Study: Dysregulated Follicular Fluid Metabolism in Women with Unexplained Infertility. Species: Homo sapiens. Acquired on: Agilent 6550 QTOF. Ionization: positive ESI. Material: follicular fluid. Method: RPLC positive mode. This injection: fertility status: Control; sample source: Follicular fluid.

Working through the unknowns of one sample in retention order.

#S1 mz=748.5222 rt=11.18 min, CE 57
186.076; 36,
185.075; 80,
184.072; 999 "C5H15NO4P+",
127.003; 25,
124.999; 308 "C2H6O4P+"
-> Ion formula probably C43H75NO7P+.

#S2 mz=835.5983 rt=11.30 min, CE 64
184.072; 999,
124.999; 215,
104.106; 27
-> Probably PC 40:6, C48H84NO8P, as [M+H]+. The selected precursor is its M+1 isotope peak.

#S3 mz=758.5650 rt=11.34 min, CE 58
184.072; 999 "C5H15NO4P+",
125.000; 136 "C2H6O4P+"
-> Likely formula C42H80NO8P ([M+H]+, ion C42H81NO8P+). Likely class: Glycerophospholipids.

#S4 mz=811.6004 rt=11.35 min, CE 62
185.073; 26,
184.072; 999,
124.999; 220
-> Probably PC 38:4, C46H84NO8P, as [M+H]+. The selected precursor is its M+1 isotope peak.

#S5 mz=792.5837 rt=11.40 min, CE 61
187.080; 69,
186.077; 104,
185.075; 198,
184.072; 999 "C5H15NO4P+",
127.003; 31,
126.002; 51,
124.999; 260 "C2H6O4P+",
104.107; 38
-> Likely formula C46H82NO7P ([M+H]+, ion C46H83NO7P+). Likely class: Glycerophospholipids.

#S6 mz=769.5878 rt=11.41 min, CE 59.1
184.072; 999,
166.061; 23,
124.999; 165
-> Probably PC O-36:4, C44H82NO7P, as [M+H]+. The selected precursor is its M+1 isotope peak.

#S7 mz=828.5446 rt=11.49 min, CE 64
185.075; 80,
184.072; 999,
166.062; 22,
139.014; 27,
124.999; 247,
104.106; 41 "C5H14NO+"
-> Ion formula probably C46H80NNaO8P+. Likely class: Glycerophospholipids. Another ion of the same compound would help confirm this. The spectrum may be mixed.

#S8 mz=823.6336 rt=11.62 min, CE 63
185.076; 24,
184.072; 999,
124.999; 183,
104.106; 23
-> Probably PC O-40:5, C48H88NO7P, as [M+H]+. The selected precursor is its M+1 isotope peak.

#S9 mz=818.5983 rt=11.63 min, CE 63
186.077; 53,
185.075; 176,
184.072; 999 "C5H15NO4P+",
166.061; 31,
124.999; 220 "C2H6O4P+",
104.107; 34
-> Likely formula C48H84NO7P ([M+H]+, ion C48H85NO7P+). Likely class: Glycerophospholipids.

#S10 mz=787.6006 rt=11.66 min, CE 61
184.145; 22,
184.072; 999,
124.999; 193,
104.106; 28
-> Composition C44H85NO8P+; not identified further. Likely class: Glycerophospholipids. The selected precursor is its M+1 isotope peak.

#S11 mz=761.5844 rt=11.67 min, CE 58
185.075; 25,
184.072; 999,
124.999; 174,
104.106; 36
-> Probably PC 34:1, C42H82NO8P, as [M+H]+. The selected precursor is its M+1 isotope peak.

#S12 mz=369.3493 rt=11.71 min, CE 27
257.223; 312 "C19H29+",
189.161; 303 "C14H21+",
175.145; 304,
161.130; 935 "C12H17+",
147.115; 936 "C11H15+",
135.116; 655 "C10H15+",
133.100; 602 "C10H13+",
121.100; 493 "C9H13+",
109.101; 999 "C8H13+",
107.085; 779 "C8H11+"
-> [M+H-2H2O]+ of C27H48O2; a weak lead is 5beta-cholestane-3alpha,7alpha-diol, CC(C)CCCC(C)C1CCC2C3C(O)CC4CC(O)CCC4(C)C3CCC12C or something close to it. Likely class: Steroids and steroid derivatives.
Structure candidates for C27H48O2 [M+H-2H2O]+, most likely first: 5-beta-cholestan-3-beta,6-beta-diol, CC(C)CCCC(C)C1CCC2C3CC(O)C4CC(O)CCC4(C)C3CCC12C: 0.13; CC(C)CCCC(C)C1CCC2C3CCC4CC(O)CC(O)C4(C)C3CCC12C: 0.06; 5beta-cholestane-3alpha,7alpha-diol, CC(C)CCCC(C)C1CCC2C3C(O)CC4CC(O)CCC4(C)C3CCC12C: 0.05; 5alpha-Hydroxycholesterol, CC(C)CCCC(C)C1CCC2C3CCC4(O)CC(O)CCC4(C)C3CCC12C: 0.05; none of these: 0.71

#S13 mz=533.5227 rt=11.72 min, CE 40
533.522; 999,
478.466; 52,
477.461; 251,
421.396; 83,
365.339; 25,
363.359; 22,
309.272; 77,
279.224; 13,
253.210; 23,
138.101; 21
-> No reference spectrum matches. No confident formula. Losses from the precursor: C4H8 to 477.461. By mass alone: 138.101 C7H12N3+.

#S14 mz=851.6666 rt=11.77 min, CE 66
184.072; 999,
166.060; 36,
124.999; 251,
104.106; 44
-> Probably PC O-42:5, C50H92NO7P, as [M+H]+. The selected precursor is its M+1 isotope peak.

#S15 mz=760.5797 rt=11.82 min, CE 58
184.072; 999 "C5H15NO4P+",
124.999; 179 "C2H6O4P+",
104.107; 43 "C5H14NO+"
-> Likely formula C42H82NO8P ([M+H]+, ion C42H83NO8P+). Likely class: Glycerophospholipids.

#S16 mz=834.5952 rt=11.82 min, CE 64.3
650.596; 37,
242.907; 47,
186.076; 36,
184.071; 999 "C5H15NO4P+",
166.060; 81,
162.942; 105 "C3O6P+",
149.133; 40,
124.999; 269 "C2H6O4P+",
109.100; 60 "C8H13+",
104.106; 216 "C5H14NO+"
-> Probably PC 40:6, C48H84NO8P, as [M+H]+.

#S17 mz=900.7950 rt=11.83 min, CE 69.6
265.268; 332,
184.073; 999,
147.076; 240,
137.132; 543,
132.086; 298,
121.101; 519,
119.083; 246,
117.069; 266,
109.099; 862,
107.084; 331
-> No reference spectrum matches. No confident formula. By mass alone: 137.132 C10H17+, 121.101 C9H13+, 117.069 C9H9+.

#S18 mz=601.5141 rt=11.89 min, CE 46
189.161; 266,
187.146; 292 "C14H19+",
149.130; 380,
137.130; 278,
123.116; 268 "C9H15+",
121.101; 447 "C9H13+",
113.094; 223,
111.114; 230,
109.100; 999 "C8H13+",
107.085; 708 "C8H11+"
-> Ion formula probably C39H69O4+. A better scan would help confirm this.

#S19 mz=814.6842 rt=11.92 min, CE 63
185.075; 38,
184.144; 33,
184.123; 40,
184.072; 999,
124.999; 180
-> [M+H]+ of SM 42:2;O2, C47H93N2O6P. The selected precursor is its M+1 isotope peak.

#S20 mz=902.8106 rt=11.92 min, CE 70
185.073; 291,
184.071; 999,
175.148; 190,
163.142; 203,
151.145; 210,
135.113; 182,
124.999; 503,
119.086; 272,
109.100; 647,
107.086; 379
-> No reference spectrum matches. No confident formula. By mass alone: 163.142 C7H19N2O2+, 109.100 C8H13+, 107.086 C8H11+.

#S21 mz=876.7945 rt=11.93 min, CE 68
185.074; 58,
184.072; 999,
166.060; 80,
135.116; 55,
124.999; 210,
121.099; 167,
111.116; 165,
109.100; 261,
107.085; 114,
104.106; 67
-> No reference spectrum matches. No confident formula. By mass alone: 135.116 C10H15+, 111.116 C8H15+, 109.100 C8H13+, 107.085 C8H11+, 104.106 C5H14NO+.

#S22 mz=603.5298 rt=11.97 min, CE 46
137.131; 308 "C10H17+",
135.116; 525 "C10H15+",
133.100; 364 "C10H13+",
131.083; 318,
125.094; 231,
121.101; 943 "C9H13+",
119.085; 360 "C9H11+",
110.102; 259,
109.101; 999 "C8H13+",
107.084; 577 "C8H11+"
-> Ion formula probably C39H71O4+.

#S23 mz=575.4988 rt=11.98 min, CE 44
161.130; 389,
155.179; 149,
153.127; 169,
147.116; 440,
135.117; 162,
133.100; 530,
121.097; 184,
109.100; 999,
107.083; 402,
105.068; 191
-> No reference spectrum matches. No confident formula. By mass alone: 155.179 C11H23+, 147.116 C11H15+, 133.100 C10H13+, 109.100 C8H13+.

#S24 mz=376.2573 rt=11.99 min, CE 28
376.258; 999 "C21H34N3O3+ precursor",
358.241; 73,
302.183; 577 "C17H24N3O2+ (C4H10O lost)",
293.185; 188 "C16H25N2O3+ (C5H9N lost)",
292.200; 294 "C16H26N3O2+ (C5H8O lost)",
275.173; 123 "C16H23N2O2+",
218.127; 92 "C12H16N3O+",
209.127; 326 "C11H17N2O2+",
208.141; 143,
126.054; 76 "C6H8NO2+"
-> [M+H]+ of C21H33N3O3; best candidate, uncertain: CC(C)(C)C(=O)Nc1cc(NC(=O)C(C)(C)C)cc(NC(=O)C(C)(C)C)c1. Likely class: Benzene and substituted derivatives.
Structure candidates for C21H33N3O3 [M+H]+, most likely first: CC(C)(C)C(=O)Nc1cc(NC(=O)C(C)(C)C)cc(NC(=O)C(C)(C)C)c1: 0.51; none of these: 0.49

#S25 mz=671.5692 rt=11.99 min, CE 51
175.143; 476,
161.132; 627 "C12H17+",
147.115; 999 "C11H15+",
145.099; 488,
135.115; 744 "C10H15+",
121.099; 421 "C9H13+",
119.084; 860 "C9H11+",
109.100; 903 "C8H13+",
107.084; 632 "C8H11+",
105.068; 891
-> Probably CE 18:2, C45H76O2, as [M+Na]+. Another ion of the same compound would help confirm this.

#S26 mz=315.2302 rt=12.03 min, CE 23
315.230; 125 "C21H31O2+ precursor",
297.221; 93 "C21H29O+ (H2O lost)",
255.207; 49,
201.162; 35,
163.111; 37,
147.115; 39,
137.095; 40,
123.079; 62 "C8H11O+",
119.084; 33,
109.064; 999 "C7H9O+"
-> [M+H]+ of C21H30O2; best candidate, uncertain: progesterone, CC(=O)C1CCC2C3CCC4=CC(=O)CCC4(C)C3CCC12C. Likely class: Steroids and steroid derivatives.
Structure candidates for C21H30O2 [M+H]+, most likely first: progesterone, CC(=O)C1CCC2C3CCC4=CC(=O)CCC4(C)C3CCC12C: 0.58; C=C1CCC(O)CC1=CC=C1CCCC2(C)C(C(C)=O)CCC12: 0.08; CC(=O)C1CCC2C1CCC1(C)C2CCC2=CC(=O)CCC21C: 0.07; CC(C)C12CCC3C(CCC4=CC(=O)CCC43C)C1CCC2=O: 0.04; none of these: 0.23

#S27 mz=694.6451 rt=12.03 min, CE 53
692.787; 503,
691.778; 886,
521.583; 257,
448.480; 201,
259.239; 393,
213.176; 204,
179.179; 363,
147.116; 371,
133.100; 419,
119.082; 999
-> Ion formula probably C47H84NO2+. A better scan would help confirm this. Much of the strong signal is not assigned to this ion.

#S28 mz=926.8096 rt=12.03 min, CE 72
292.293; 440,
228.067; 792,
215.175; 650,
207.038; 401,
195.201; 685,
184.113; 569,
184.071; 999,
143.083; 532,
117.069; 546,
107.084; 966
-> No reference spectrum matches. No confident formula. By mass alone: 117.069 C9H9+, 107.084 C8H11+.

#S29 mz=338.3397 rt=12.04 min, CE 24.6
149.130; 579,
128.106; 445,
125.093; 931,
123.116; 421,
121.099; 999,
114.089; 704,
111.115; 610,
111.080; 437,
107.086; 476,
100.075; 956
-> Composition C22H44NO+; not identified further. A better scan would help confirm this.

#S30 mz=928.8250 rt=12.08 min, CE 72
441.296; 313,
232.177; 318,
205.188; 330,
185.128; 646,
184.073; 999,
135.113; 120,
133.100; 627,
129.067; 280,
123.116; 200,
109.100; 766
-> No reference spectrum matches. No confident formula. By mass alone: 133.100 C10H13+, 123.116 C9H15+, 109.100 C8H13+.

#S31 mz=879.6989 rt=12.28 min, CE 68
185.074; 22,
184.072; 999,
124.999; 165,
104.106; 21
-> A weak lead: PC O-44:5, C52H96NO7P, [M+H]+. The selected precursor is its M+1 isotope peak.

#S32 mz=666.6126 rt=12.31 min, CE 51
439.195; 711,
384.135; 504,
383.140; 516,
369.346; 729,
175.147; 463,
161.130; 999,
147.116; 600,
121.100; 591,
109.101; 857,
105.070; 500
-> Composition C45H80NO2+; not identified further. Much of the strong signal is not assigned to this ion.

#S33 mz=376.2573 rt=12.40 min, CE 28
376.257; 999 "C21H34N3O3+ precursor",
303.186; 100,
302.183; 568 "C17H24N3O2+ (C4H10O lost)",
293.202; 90,
293.183; 136 "C16H25N2O3+ (C5H9N lost)",
292.201; 390 "C16H26N3O2+ (C5H8O lost)",
275.171; 70,
209.129; 112,
191.114; 69,
125.069; 81 "C6H9N2O+"
-> Ion formula probably C21H34N3O3+. A better scan would help confirm this.
Structure candidates for C21H33N3O3 [M+H]+, most likely first: CC(C)(C)C(=O)Nc1cc(NC(=O)C(C)(C)C)cc(NC(=O)C(C)(C)C)c1: 0.24; none of these: 0.76

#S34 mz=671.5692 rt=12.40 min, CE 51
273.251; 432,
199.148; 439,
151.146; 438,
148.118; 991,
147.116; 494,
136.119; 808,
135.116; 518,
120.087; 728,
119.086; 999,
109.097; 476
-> Composition C45H76NaO2+; not identified further. Another ion of the same compound would help confirm this.
